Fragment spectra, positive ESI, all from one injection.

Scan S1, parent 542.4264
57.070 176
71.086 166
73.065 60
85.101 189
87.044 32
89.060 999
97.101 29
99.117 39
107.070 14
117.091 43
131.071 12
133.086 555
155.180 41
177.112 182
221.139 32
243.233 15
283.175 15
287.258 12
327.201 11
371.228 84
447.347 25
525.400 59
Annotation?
Tentatively CCCCCCCCCCCOCCOCCOCCOCCOCCOCCOCCOCCO or a related isomer (C27H56O9, [M+NH4]+). tR 279 s.
Fragment ions: 525.400 = C27H57O9+; 371.228 = C16H35O9+; 177.112 = C8H17O4+; 155.180 = C11H23+; 133.086 = C6H13O3+; 117.091 = C6H13O2+; 89.060 = C4H9O2+; 85.101 = C6H13+; 73.065 = C4H9O+; 71.086 = C5H11+; 57.070 = C4H9+
Candidates for C27H56O9 [M+NH4]+, with the chance of each: CCCCCCCCCCCOCCOCCOCCOCCOCCOCCOCCOCCO, p=0.61; none of these, p=0.39

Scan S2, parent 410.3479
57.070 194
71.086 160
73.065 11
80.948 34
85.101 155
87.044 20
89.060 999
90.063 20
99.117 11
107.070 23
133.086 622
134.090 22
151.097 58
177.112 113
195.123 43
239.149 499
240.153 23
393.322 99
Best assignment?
Tentatively 2-[2-[2-[2-(2-undecoxyethoxy)ethoxy]ethoxy]ethoxy]ethanol, CCCCCCCCCCCOCCOCCOCCOCCOCCO or a related isomer (C21H44O6, [M+NH4]+). Class: Organooxygen compounds. tR 279 s.
Fragment ions: 393.322 = C21H45O6+; 239.149 = C10H23O6+; 195.123 = C8H19O5+; 151.097 = C6H15O4+; 85.101 = C6H13+; 71.086 = C5H11+; 57.070 = C4H9+
Candidates for C21H44O6 [M+NH4]+, with the chance of each: 2-[2-[2-[2-(2-undecoxyethoxy)ethoxy]ethoxy]ethoxy]ethanol, CCCCCCCCCCCOCCOCCOCCOCCOCCO, p=0.57; CC(C)CCCCCCCCOCCOCCOCCOCCOCCO, p=0.06; CCCCCCCC(C)CCOCCOCCOCCOCCOCCO, p=0.05; CCC(C)CCCCCCCOCCOCCOCCOCCOCCO, p=0.05; none of these, p=0.27

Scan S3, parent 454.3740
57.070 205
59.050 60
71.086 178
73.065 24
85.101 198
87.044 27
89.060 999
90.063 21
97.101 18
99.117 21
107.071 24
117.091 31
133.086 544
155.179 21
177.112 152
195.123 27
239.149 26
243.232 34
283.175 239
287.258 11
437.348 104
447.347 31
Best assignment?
Tentatively CCCCCCCCCCCOCCOCCOCCOCCOCCOCCO or a related isomer (C23H48O7, [M+NH4]+). tR 279 s.
Fragment ions: 437.348 = C23H49O7+; 283.175 = C12H27O7+; 177.112 = C8H17O4+; 133.086 = C6H13O3+; 89.060 = C4H9O2+; 85.101 = C6H13+; 71.086 = C5H11+; 59.050 = C3H7O+; 57.070 = C4H9+
Candidates for C23H48O7 [M+NH4]+, with the chance of each: CCCCCCCCCCCOCCOCCOCCOCCOCCOCCO, p=0.67; none of these, p=0.33

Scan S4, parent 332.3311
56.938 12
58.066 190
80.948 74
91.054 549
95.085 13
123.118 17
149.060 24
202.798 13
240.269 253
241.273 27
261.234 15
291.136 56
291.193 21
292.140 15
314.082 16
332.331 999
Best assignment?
Likely Benzyl-dimethyl-tetradecylammonium, CCCCCCCCCCCCCC[N+](C)(C)Cc1ccccc1 or a close isomer (C23H42N, [M]+). tR 280 s.
Fragment ions: 332.331 = precursor; 240.269 = C16H34N+; 91.054 = C7H7+; 58.066 = C3H8N+
Candidates for C23H42N [M]+, with the chance of each: Benzyl-dimethyl-tetradecylammonium, CCCCCCCCCCCCCC[N+](C)(C)Cc1ccccc1, p=0.84; none of these, p=0.16

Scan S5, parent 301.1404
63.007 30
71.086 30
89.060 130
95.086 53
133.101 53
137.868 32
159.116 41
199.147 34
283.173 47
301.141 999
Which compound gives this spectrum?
Best ion formula, uncertain: C16H22NaO4+. tR 280 s.
Fragment ions: 301.141 = precursor; 159.116 = C12H15+; 133.101 = C10H13+; 95.086 = C7H11+; 71.086 = C5H11+

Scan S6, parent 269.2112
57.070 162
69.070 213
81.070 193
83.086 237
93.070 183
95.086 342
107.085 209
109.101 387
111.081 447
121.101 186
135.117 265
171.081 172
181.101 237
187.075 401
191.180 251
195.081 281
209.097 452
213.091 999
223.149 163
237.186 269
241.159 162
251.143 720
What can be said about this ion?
Composition C16H29O3+; not identified further. tR 281 s.
Fragment ions: 237.186 = C15H25O2+; 191.180 = C14H23+; 135.117 = C10H15+; 121.101 = C9H13+; 111.081 = C7H11O+; 109.101 = C8H13+; 107.085 = C8H11+; 95.086 = C7H11+; 93.070 = C7H9+; 83.086 = C6H11+; 81.070 = C6H9+; 69.070 = C5H9+; 57.070 = C4H9+
Candidates for C16H28O3 [M+H]+, with the chance of each: COC(C)(C)CCCC(C)CC=CC(C)=CC(=O)O, p=0.31; COC(=O)C(C)CCC1(C)CCCC(C)(C)CC1=O, p=0.03; none of these, p=0.66

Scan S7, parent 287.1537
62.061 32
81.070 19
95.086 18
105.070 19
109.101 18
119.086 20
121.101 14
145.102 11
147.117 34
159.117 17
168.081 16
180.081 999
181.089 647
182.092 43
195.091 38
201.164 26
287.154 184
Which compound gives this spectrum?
Likely formula C20H18N2 ([M+H]+, ion C20H19N2+). tR 281 s.
Fragment ions: 287.154 = precursor; 181.089 = C13H11N+•; 180.081 = C13H10N+

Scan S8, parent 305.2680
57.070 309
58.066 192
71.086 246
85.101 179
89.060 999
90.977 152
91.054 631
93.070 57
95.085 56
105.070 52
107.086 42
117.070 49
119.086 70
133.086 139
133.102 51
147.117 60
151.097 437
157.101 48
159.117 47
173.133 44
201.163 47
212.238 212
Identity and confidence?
Tentatively 2-[2-(2-undecoxyethoxy)ethoxy]ethanol, CCCCCCCCCCCOCCOCCOCCO or a related isomer (C17H36O4, [M+H]+). tR 282 s.
Fragment ions: 151.097 = C6H15O4+; 147.117 = C11H15+; 133.102 = C10H13+; 119.086 = C9H11+; 107.086 = C8H11+; 105.070 = C8H9+; 95.085 = C7H11+; 93.070 = C7H9+; 91.054 = C7H7+; 85.101 = C6H13+; 71.086 = C5H11+; 57.070 = C4H9+
Candidates for C17H36O4 [M+H]+, with the chance of each: 2-[2-(2-undecoxyethoxy)ethoxy]ethanol, CCCCCCCCCCCOCCOCCOCCO, p=0.62; none of these, p=0.38

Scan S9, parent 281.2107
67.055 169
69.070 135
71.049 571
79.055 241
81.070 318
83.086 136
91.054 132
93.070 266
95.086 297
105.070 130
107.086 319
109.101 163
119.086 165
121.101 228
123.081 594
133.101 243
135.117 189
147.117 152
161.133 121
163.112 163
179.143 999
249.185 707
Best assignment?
Composition C17H29O3+; not identified further. tR 282 s.
Fragment ions: 249.185 = C16H25O2+; 179.143 = C12H19O+; 163.112 = C11H15O+; 161.133 = C12H17+; 147.117 = C11H15+; 135.117 = C10H15+; 133.101 = C10H13+; 123.081 = C8H11O+; 121.101 = C9H13+; 119.086 = C9H11+; 109.101 = C8H13+; 107.086 = C8H11+; 105.070 = C8H9+; 95.086 = C7H11+; 93.070 = C7H9+; 91.054 = C7H7+; 83.086 = C6H11+; 81.070 = C6H9+; 79.055 = C6H7+; 71.049 = C4H7O+; 69.070 = C5H9+; 67.055 = C5H7+

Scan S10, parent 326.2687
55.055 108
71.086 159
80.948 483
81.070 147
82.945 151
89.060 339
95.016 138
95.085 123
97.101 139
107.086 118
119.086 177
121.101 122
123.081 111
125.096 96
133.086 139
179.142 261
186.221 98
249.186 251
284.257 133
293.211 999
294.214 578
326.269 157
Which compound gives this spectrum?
Composition C19H36NO3+; not identified further. This scan alone may not settle the call. tR 283 s.

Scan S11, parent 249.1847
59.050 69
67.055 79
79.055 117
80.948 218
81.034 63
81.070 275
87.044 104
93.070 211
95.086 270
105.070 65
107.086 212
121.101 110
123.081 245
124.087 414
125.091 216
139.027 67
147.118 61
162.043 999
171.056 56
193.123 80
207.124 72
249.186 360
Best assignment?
Likely formula C16H24O2 ([M+H]+, ion C16H25O2+). tR 283 s.

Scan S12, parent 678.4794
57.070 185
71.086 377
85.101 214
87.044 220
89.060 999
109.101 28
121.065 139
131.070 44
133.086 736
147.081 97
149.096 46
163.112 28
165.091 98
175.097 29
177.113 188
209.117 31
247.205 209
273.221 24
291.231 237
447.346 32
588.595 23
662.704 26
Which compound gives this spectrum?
Tentatively CC(C)CCCCCCc1ccc(OCCOCCOCCOCCOCCOCCOCCOCCOCCOCCO)cc1 or a related isomer (C35H64O11, [M+NH4]+). tR 283 s.
Fragment ions: 291.231 = C19H31O2+; 247.205 = C17H27O+; 177.113 = C8H17O4+; 165.091 = C10H13O2+; 149.096 = C10H13O+; 147.081 = C10H11O+; 133.086 = C6H13O3+; 131.070 = C6H11O3+; 121.065 = C8H9O+; 89.060 = C4H9O2+; 87.044 = C4H7O2+; 85.101 = C6H13+; 71.086 = C5H11+; 57.070 = C4H9+
Candidates for C35H64O11 [M+NH4]+, with the chance of each: CCCCCCCCCc1ccc(OCCOCCOCCOCCOCCOCCOCCOCCOCCOCCO)cc1, p=0.29; CCCCCCC(C)(C)c1ccc(OCCOCCOCCOCCOCCOCCOCCOCCOCCOCCO)cc1, p=0.14; CC(C)C(C)CC(C)(C)c1ccc(OCCOCCOCCOCCOCCOCCOCCOCCOCCOCCO)cc1, p=0.06; CC(C)CCCCCCc1ccc(OCCOCCOCCOCCOCCOCCOCCOCCOCCOCCO)cc1, p=0.03; none of these, p=0.48

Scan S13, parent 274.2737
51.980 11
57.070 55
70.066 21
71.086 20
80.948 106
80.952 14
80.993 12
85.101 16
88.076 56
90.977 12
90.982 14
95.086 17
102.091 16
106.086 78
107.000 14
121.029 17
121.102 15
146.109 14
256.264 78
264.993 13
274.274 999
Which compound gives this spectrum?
Composition C16H36NO2+; not identified further. Class: Fatty Acyls. tR 283 s.
Fragment ions: 274.274 = precursor; 256.264 = C16H34NO+; 121.102 = C9H13+; 95.086 = C7H11+; 85.101 = C6H13+; 71.086 = C5H11+; 57.070 = C4H9+

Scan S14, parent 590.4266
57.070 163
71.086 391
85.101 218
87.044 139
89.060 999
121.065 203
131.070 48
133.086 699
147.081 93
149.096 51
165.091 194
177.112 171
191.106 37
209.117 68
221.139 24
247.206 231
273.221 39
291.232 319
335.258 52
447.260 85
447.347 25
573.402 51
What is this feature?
Tentatively CCCCCCCCCc1ccc(OCCOCCOCCOCCOCCOCCOCCOCCO)cc1 or a related isomer (C31H56O9, [M+NH4]+). tR 285 s.
Fragment ions: 573.402 = C31H57O9+; 447.260 = C22H39O9+; 291.232 = C19H31O2+; 247.206 = C17H27O+; 209.117 = C12H17O3+; 165.091 = C10H13O2+; 149.096 = C10H13O+; 147.081 = C10H11O+; 131.070 = C6H11O3+; 121.065 = C8H9O+; 87.044 = C4H7O2+; 85.101 = C6H13+; 71.086 = C5H11+; 57.070 = C4H9+
Candidates for C31H56O9 [M+NH4]+, with the chance of each: CCCCCCCCCc1ccc(OCCOCCOCCOCCOCCOCCOCCOCCO)cc1, p=0.30; CCCCCCC(C)(C)c1ccc(OCCOCCOCCOCCOCCOCCOCCOCCO)cc1, p=0.20; none of these, p=0.50

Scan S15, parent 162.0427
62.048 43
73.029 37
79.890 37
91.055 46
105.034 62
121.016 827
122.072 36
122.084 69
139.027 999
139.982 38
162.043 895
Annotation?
Reads as calcium adduct ion (CaC2H10N4O2+). tR 286 s.

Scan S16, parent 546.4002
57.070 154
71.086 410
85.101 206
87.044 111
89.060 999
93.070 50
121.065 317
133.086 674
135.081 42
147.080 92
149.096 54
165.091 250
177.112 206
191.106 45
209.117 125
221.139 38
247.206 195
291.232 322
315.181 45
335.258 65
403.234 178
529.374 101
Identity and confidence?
Tentatively CCCCCCCCCc1ccc(OCCOCCOCCOCCOCCOCCOCCO)cc1 or a related isomer (C29H52O8, [M+NH4]+). tR 286 s.
Fragment ions: 529.374 = C29H53O8+; 403.234 = C20H35O8+; 315.181 = C16H27O6+; 291.232 = C19H31O2+; 247.206 = C17H27O+; 209.117 = C12H17O3+; 191.106 = C12H15O2+; 165.091 = C10H13O2+; 149.096 = C10H13O+; 147.080 = C10H11O+; 135.081 = C9H11O+; 121.065 = C8H9O+; 93.070 = C7H9+; 87.044 = C4H7O2+; 85.101 = C6H13+; 71.086 = C5H11+; 57.070 = C4H9+
Candidates for C29H52O8 [M+NH4]+, with the chance of each: CCCCCCCCCc1ccc(OCCOCCOCCOCCOCCOCCOCCO)cc1, p=0.22; CCCCCCC(C)(C)c1ccc(OCCOCCOCCOCCOCCOCCOCCO)cc1, p=0.18; none of these, p=0.60

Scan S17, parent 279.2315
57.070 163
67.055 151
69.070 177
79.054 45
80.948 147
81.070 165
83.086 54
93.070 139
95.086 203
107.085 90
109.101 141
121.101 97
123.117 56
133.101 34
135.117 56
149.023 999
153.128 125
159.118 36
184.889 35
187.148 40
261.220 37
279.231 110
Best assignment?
Composition C18H31O2+; not identified further. tR 286 s.
Fragment ions: 279.231 = precursor; 153.128 = C10H17O+; 135.117 = C10H15+; 123.117 = C9H15+; 121.101 = C9H13+; 109.101 = C8H13+; 107.085 = C8H11+; 95.086 = C7H11+; 93.070 = C7H9+; 83.086 = C6H11+; 81.070 = C6H9+; 79.054 = C6H7+; 69.070 = C5H9+; 67.055 = C5H7+; 57.070 = C4H9+

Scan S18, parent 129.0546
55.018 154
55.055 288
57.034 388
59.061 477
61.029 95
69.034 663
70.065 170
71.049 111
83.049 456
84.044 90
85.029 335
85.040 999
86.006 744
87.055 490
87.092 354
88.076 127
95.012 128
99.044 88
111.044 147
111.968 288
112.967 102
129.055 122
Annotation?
Precursor loses H2O to 111.044, CH2O2 to 83.049, C2H4O2 to 69.034, C2H2O3 to 55.055. Fragments with one fitting formula: 99.044 C5H7O2+, 87.055 C3H7N2O+, 85.040 C3H5N2O+, 85.029 C4H5O2+, 84.044 C4H6NO+, 83.049 C5H7O+, 71.049 C4H7O+, 69.034 C4H5O+, 61.029 C2H5O2+, 59.061 C2H7N2+, 57.034 C3H5O+, 55.055 C4H7+, 55.018 C3H3O+. tR 286 s.

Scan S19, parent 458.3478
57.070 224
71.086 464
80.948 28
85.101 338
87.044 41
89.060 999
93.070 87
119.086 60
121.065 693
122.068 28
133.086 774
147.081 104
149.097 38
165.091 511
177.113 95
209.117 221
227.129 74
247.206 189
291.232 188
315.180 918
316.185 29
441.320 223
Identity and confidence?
Tentatively CCCCCCCCCc1ccc(OCCOCCOCCOCCOCCO)cc1 or a related isomer (C25H44O6, [M+NH4]+). tR 288 s.
Fragment ions: 441.320 = C25H45O6+; 315.180 = C16H27O6+; 247.206 = C17H27O+; 227.129 = C12H19O4+; 209.117 = C12H17O3+; 165.091 = C10H13O2+; 147.081 = C10H11O+; 121.065 = C8H9O+; 119.086 = C9H11+; 93.070 = C7H9+; 87.044 = C4H7O2+; 85.101 = C6H13+; 71.086 = C5H11+; 57.070 = C4H9+
Candidates for C25H44O6 [M+NH4]+, with the chance of each: CCCCCCC(C)(C)c1ccc(OCCOCCOCCOCCOCCO)cc1, p=0.28; CCCCCCCCCc1ccc(OCCOCCOCCOCCOCCO)cc1, p=0.14; none of these, p=0.58

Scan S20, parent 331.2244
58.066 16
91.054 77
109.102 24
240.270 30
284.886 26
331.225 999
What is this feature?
Best ion formula, uncertain: C19H32NaO3+. Another ion of the same compound would help confirm this. tR 288 s.
Fragment ions: 331.225 = precursor; 109.102 = C8H13+; 91.054 = C7H7+

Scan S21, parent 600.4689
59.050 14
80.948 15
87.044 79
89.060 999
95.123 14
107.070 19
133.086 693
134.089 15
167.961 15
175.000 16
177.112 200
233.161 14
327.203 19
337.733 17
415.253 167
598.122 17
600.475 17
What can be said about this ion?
Likely Polidocanol, CCCCCCCCCCCCOCCOCCOCCOCCOCCOCCOCCOCCOCCO or a close isomer (C30H62O10, [M+NH4]+). tR 289 s.
Fragment ions: 600.475 = precursor; 415.253 = C18H39O10+; 177.112 = C8H17O4+; 133.086 = C6H13O3+; 89.060 = C4H9O2+; 87.044 = C4H7O2+
Candidates for C30H62O10 [M+NH4]+, with the chance of each: Polidocanol, CCCCCCCCCCCCOCCOCCOCCOCCOCCOCCOCCOCCOCCO, p=0.86; none of these, p=0.14

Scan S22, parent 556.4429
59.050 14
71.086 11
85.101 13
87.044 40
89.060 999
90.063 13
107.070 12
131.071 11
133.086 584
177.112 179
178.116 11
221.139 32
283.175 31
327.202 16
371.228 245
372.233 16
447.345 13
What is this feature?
Likely Octaethylene glycol monododecyl ether, CCCCCCCCCCCCOCCOCCOCCOCCOCCOCCOCCOCCO or a close isomer (C28H58O9, [M+NH4]+). tR 289 s.
Fragment ions: 371.228 = C16H35O9+; 177.112 = C8H17O4+; 133.086 = C6H13O3+; 89.060 = C4H9O2+; 87.044 = C4H7O2+
Candidates for C28H58O9 [M+NH4]+, with the chance of each: Octaethylene glycol monododecyl ether, CCCCCCCCCCCCOCCOCCOCCOCCOCCOCCOCCOCCO, p=0.74; none of these, p=0.26

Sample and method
Source given for the study: environmental samples
MS platform: Q Exactive
Preparation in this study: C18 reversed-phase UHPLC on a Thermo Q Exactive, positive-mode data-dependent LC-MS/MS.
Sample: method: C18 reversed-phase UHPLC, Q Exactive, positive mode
Project: EMP 500 Metabolomics
Tags: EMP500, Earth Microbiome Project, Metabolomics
